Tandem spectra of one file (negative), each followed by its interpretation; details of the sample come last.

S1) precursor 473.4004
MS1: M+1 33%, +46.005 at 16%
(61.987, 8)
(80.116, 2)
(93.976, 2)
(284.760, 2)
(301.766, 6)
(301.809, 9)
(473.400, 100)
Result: Tentative composition C31H53O3-. This scan alone may not settle the call. RT = 639 s Collision energy 40.

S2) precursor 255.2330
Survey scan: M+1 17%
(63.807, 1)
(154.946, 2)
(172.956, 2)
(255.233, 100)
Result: C16H31O2-; most likely C16H32O2 as [M-H]-. No structure assigned. RT = 636 s Collision energy 40.

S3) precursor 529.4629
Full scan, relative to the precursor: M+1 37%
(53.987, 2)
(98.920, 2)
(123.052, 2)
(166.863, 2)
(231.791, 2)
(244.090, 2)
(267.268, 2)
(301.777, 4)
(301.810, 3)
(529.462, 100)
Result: Tentative composition C35H61O3-. This scan alone may not settle the call. RT = 645 s Collision energy 40.

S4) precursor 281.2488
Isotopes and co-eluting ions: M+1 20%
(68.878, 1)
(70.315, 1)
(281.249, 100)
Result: Tentative composition C18H33O2-. This scan alone may not settle the call. RT = 631 s Collision energy 40.

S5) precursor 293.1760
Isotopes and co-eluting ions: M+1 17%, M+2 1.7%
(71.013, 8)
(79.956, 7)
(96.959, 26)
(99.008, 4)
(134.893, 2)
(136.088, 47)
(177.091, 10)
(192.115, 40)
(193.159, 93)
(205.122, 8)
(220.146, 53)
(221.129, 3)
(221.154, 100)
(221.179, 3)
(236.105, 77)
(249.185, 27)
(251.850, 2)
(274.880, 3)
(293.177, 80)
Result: Neutral losses: CO2 to 249.185. Tentative formulas, best first: C17H25O4- (score 0.92, explains 49%). If C17H25O4-: main product ions: 249.185 C16H25O2-, 221.154 C14H21O2-, 205.122 C13H17O2-, 193.159 C13H21O-, 99.008 C4H3O3-. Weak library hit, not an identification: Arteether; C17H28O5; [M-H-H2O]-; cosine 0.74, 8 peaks. RT = 643 s Collision energy 40.

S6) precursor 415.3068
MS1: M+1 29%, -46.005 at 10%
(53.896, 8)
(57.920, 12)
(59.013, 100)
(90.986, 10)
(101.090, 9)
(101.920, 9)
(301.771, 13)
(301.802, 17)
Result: Tentative composition C23H43O6-. This scan alone may not settle the call. RT = 642 s Collision energy 40.

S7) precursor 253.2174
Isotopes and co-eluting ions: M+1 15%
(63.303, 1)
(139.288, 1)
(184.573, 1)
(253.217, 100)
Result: Tentative composition C16H29O2-. This scan alone may not settle the call. RT = 633 s Collision energy 40.

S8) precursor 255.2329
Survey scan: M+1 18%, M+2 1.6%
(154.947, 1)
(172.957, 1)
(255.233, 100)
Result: C16H31O2-; most likely C16H32O2 as [M-H]-. No structure assigned. RT = 644 s Collision energy 40.

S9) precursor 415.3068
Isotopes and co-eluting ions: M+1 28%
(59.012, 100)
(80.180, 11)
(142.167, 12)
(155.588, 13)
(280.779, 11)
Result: Tentative composition C23H43O6-. This scan alone may not settle the call. RT = 647 s Collision energy 40.

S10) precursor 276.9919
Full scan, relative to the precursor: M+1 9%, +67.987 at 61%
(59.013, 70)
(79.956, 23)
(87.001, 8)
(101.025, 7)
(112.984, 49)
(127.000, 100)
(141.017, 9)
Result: Probably not a sample metabolite as such: magnesium adduct ion, MgC15H6O2Cl-. RT = 644 s Collision energy 40.

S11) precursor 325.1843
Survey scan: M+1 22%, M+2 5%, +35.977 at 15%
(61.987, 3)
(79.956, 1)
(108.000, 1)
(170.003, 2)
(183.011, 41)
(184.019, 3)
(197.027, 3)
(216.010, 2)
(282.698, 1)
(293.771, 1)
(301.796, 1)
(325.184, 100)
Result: Tentatively 4-dodecan-6-ylbenzenesulfonic acid, CCCCCCC(CCCCC)c1ccc(S(=O)(=O)O)cc1 or a related isomer (C18H30O3S, [M-H]-). Likely class: Benzene and substituted derivatives. RT = 645 s Collision energy 40.
Chance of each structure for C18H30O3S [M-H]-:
0.30 4-dodecan-3-ylbenzenesulfonic acid, CCCCCCCCCC(CC)c1ccc(S(=O)(=O)O)cc1
0.09 4-dodecan-2-ylbenzenesulfonic acid, CCCCCCCCCCC(C)c1ccc(S(=O)(=O)O)cc1
0.03 4-dodecan-6-ylbenzenesulfonic acid, CCCCCCC(CCCCC)c1ccc(S(=O)(=O)O)cc1
0.03 4-(4,6,8-trimethylnonan-3-yl)benzenesulfonic acid, CCC(c1ccc(S(=O)(=O)O)cc1)C(C)CC(C)CC(C)C
0.55 something else
Peak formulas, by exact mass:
183.011 C8H7O3S-
197.027 C9H9O3S-
325.184 C18H29O3S- (precursor)

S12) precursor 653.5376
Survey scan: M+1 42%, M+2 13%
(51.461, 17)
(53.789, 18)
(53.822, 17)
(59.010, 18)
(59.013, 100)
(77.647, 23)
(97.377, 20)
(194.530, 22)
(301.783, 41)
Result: Tentative composition C39H73O7-. This scan alone may not settle the call. Some main peaks are unassigned, so the spectrum may be mixed. RT = 629 s Collision energy 40.

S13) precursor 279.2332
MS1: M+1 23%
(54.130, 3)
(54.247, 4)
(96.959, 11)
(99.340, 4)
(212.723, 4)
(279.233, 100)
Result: Tentative composition C18H31O2-. This scan alone may not settle the call. RT = 643 s Collision energy 40.

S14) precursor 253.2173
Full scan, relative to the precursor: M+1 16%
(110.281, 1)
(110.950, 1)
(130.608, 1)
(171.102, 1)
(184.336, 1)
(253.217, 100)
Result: Tentative composition C16H29O2-. This scan alone may not settle the call. RT = 642 s Collision energy 40.

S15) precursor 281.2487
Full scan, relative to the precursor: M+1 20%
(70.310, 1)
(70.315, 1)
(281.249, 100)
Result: Tentative composition C18H33O2-. This scan alone may not settle the call. RT = 639 s Collision energy 40.

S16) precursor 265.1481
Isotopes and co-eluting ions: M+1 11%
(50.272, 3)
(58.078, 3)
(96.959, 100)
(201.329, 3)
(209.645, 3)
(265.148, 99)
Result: Tentative composition C12H25O4S-. This scan alone may not settle the call. RT = 633 s Collision energy 40.

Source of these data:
Organism: Homo sapiens
Instrument: Thermo Q Exactive HF hybrid Orbitrap
This injection: material: A549 cells; treatment: mock infection (DMEM only); time: 4 days; strain: A549
Title: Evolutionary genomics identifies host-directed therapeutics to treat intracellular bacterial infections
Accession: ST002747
